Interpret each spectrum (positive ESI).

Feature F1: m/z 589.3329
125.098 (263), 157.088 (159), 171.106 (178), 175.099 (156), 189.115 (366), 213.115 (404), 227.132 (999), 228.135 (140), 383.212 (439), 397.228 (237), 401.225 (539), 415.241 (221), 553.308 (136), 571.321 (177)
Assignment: Losses from the precursor: H2O to 571.321, 2 H2O to 553.308. Eluted at 5.6 min.

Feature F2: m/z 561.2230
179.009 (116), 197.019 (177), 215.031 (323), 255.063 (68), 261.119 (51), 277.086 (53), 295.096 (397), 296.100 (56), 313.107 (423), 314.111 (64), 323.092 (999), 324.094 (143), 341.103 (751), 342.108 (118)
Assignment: Candidate ion formulas, none certain: C31H33N2O8+ (score 0.24, explains 100%). Eluted at 4.6 min.

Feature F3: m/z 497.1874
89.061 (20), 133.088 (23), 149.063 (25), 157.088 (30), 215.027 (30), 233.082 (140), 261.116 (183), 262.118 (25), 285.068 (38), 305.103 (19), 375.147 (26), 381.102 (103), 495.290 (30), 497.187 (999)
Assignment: Fragments with one fitting formula: 89.061 C4H9O2+. Eluted at 5.6 min.

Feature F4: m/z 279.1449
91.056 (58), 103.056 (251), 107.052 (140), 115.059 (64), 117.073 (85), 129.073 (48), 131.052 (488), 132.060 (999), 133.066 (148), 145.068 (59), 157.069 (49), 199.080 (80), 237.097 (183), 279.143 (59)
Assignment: Losses from the precursor: C3H6 to 237.097. Candidate ion formulas, none certain: C13H27O2S2+ (score 0.29, explains 87%); C16H23O2S+ (score 0.18, explains 94%). Eluted at 5.2 min.

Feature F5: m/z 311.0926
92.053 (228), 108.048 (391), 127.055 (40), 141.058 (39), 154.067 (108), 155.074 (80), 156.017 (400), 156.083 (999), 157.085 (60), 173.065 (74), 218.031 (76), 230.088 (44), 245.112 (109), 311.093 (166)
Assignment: Unknown. Eluted at 3.9 min.

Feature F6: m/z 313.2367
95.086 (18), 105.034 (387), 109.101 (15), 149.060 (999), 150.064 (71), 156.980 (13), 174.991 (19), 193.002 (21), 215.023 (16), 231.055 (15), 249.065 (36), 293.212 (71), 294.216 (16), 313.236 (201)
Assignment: Candidate ion formulas, none certain: C18H33O4+ (score 0.33, explains 61%). Eluted at 6.3 min.

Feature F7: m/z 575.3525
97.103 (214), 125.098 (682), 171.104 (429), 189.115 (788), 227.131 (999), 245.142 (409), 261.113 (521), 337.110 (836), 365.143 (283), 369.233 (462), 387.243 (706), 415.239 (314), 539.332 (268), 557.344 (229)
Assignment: Losses from the precursor: H2O to 557.344, 2 H2O to 539.332. Fragments with one fitting formula: 125.098 C8H13O+, 97.103 C7H13+. Candidate ion formulas, none certain: C32H51N2O5S+ (score 0.09, explains 97%). Eluted at 5.7 min.

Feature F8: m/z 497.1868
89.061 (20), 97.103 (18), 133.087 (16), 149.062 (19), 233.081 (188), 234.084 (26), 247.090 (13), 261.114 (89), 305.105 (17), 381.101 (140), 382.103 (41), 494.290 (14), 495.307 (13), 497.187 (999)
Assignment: Fragments with one fitting formula: 97.103 C7H13+, 89.061 C4H9O2+. Eluted at 5.7 min.

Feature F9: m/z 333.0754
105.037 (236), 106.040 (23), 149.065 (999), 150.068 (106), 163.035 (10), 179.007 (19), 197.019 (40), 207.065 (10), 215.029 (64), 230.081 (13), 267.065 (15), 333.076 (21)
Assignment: Candidate ion formulas, none certain: C12H17N2O7S+ (score 0.34, explains 100%). Eluted at 3.9 min.

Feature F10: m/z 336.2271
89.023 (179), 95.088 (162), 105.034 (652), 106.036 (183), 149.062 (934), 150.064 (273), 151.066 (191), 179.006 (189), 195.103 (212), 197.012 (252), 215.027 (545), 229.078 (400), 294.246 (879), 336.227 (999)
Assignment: Fragments with one fitting formula: 95.088 C7H11+, 89.023 C3H5O3+. Eluted at 5.9 min.

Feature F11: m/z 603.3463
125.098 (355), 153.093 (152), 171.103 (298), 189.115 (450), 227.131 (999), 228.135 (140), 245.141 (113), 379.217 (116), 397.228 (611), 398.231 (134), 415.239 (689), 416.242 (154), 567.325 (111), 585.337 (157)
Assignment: Ion formula probably C30H51O12+. Eluted at 5.8 min.

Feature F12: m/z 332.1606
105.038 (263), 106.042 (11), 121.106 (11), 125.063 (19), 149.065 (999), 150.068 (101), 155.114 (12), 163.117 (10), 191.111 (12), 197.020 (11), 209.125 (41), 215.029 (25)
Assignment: Ion formula probably C16H27ClNO4+. A better scan would help confirm this. Much of the strong signal is not assigned to this ion. Eluted at 4.4 min.

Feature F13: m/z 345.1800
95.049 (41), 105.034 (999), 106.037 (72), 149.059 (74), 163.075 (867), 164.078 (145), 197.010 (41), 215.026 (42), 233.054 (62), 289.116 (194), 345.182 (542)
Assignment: Likely formula C15H31O5P ([M+Na]+, ion C15H31NaO5P+). A better scan would help confirm this. Eluted at 6.5 min.
Assigned peaks: 105.034: C7H5O+; 233.054: C7H15NaO5P+; 289.116: C11H23NaO5P+ (C4H8 lost); 345.182: precursor
Candidates for C15H31O5P [M+Na]+, with the chance of each: butyl 3-dibutoxyphosphorylpropanoate, CCCCOC(=O)CCP(=O)(OCCCC)OCCCC (0.33); butyl 2-dibutoxyphosphorylpropanoate, CCCCOC(=O)C(C)P(=O)(OCCCC)OCCCC (0.05); not listed (0.62)

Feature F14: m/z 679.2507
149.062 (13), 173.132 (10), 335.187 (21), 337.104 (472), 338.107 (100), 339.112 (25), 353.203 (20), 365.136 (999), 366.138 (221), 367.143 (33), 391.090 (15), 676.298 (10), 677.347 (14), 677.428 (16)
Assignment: Ion formula probably C38H40NaO10+. Another ion of the same compound would help confirm this. Eluted at 6.5 min.

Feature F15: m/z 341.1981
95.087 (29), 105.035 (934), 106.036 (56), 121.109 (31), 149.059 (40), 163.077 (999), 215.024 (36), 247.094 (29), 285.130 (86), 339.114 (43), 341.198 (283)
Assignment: Candidate ion formulas, none certain: C18H29O6+ (score 0.38, explains 73%); C19H25N4O2+ (score 0.20, explains 70%). Eluted at 5.9 min.

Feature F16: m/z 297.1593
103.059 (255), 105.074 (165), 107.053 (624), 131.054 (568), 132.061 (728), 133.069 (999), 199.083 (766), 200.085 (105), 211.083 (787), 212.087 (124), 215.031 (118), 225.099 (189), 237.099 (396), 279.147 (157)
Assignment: Ion formula probably C18H21N2O2+. A better scan would help confirm this. Much of the strong signal is not assigned to this ion. Eluted at 3.8 min.

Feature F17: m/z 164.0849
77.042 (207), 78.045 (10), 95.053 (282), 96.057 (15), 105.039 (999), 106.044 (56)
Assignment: Candidate ion formulas, none certain: C5H14N3OS+ (score 0.43, explains 74%). Eluted at 4.4 min.

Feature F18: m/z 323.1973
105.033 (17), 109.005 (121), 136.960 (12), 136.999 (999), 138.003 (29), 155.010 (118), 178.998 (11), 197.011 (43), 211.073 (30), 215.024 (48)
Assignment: Likely butyl 3-dibutoxyphosphorylpropanoate, CCCCOC(=O)CCP(=O)(OCCCC)OCCCC (C15H31O5P, [M+H]+). Likely class: Organic phosphonic acids and derivatives. Eluted at 6.5 min.
Assigned peaks: 109.005: C2H6O3P+; 136.999: C3H6O4P+; 155.010: C3H8O5P+
Candidates for C15H31O5P [M+H]+, with the chance of each: butyl 3-dibutoxyphosphorylpropanoate, CCCCOC(=O)CCP(=O)(OCCCC)OCCCC (0.71); not listed (0.29)

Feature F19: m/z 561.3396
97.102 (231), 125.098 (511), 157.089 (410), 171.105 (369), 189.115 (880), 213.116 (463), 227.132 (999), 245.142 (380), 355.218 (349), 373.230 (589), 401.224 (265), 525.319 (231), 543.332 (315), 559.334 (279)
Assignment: Losses from the precursor: H2O to 543.332, 2 H2O to 525.319. Fragments with one fitting formula: 125.098 C8H13O+, 97.102 C7H13+. Eluted at 5.6 min.

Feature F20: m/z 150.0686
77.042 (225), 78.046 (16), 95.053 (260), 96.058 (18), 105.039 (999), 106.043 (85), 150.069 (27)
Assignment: Candidate ion formulas, none certain: C4H12N3OS+ (score 0.11, explains 70%). Eluted at 3.7 min.

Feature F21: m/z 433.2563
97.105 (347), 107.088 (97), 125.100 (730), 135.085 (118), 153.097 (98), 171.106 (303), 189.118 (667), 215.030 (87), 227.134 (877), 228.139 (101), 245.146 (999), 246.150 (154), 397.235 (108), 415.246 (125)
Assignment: Losses from the precursor: H2O to 415.246, 2 H2O to 397.235. Eluted at 4.8 min.

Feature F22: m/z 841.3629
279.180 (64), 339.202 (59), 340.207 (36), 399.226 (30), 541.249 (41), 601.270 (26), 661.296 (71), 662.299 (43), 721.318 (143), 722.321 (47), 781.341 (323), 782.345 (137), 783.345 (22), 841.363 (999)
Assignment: Losses from the precursor: C2H4O2 to 781.341, C6H12O6 to 661.296. Eluted at 5.8 min.

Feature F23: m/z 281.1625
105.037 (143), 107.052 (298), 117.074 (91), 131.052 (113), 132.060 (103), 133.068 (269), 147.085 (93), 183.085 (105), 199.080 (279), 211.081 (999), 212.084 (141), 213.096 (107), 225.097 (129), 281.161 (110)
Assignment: Ion formula probably C18H21N2O+. A better scan would help confirm this. Much of the strong signal is not assigned to this ion. Eluted at 5.1 min.

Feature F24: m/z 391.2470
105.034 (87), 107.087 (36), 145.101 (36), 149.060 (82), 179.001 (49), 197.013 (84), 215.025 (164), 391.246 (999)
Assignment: Ion formula probably C21H36NaO5+. Another ion of the same compound would help confirm this. Eluted at 6.3 min.

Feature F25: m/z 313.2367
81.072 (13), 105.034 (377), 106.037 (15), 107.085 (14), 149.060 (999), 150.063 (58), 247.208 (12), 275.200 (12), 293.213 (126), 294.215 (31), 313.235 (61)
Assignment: Ion formula probably C18H33O4+. The call may need more than this one scan. Eluted at 6.3 min.
Assigned peaks: 105.034: C7H5O+; 149.060: C9H9O2+; 313.235: precursor

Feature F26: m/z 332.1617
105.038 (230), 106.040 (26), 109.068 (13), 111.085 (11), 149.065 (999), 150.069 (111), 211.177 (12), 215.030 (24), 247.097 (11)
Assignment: Ion formula C16H27ClNO4+; adduct and structure open. A better scan would help confirm this. Much of the strong signal is not assigned to this ion. Eluted at 4.2 min.

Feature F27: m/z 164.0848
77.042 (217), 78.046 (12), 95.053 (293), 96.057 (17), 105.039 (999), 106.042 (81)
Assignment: Candidate ion formulas, none certain: C5H14N3OS+ (score 0.39, explains 74%). Eluted at 4.5 min.

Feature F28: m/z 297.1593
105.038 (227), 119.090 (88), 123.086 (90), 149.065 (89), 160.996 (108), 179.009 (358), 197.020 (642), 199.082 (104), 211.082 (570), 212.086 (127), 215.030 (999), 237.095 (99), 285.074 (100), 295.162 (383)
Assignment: Ion formula probably C18H21N2O2+. A better scan would help confirm this. Much of the strong signal is not assigned to this ion. Eluted at 3.9 min.

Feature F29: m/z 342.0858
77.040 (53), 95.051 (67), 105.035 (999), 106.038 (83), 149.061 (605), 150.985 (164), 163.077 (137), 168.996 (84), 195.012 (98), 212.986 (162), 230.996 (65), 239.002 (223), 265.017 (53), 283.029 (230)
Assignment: Unassigned. Eluted at 6.0 min.

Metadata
Organism: Homo sapiens
Mass spectrometer: maXis
Preparation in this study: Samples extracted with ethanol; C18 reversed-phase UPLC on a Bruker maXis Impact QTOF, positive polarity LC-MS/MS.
Method: C18 RP-UPLC maXis Impact positive mode
Clinical group: healthy late preterm infant
Material: oral cavity swab
Keywords: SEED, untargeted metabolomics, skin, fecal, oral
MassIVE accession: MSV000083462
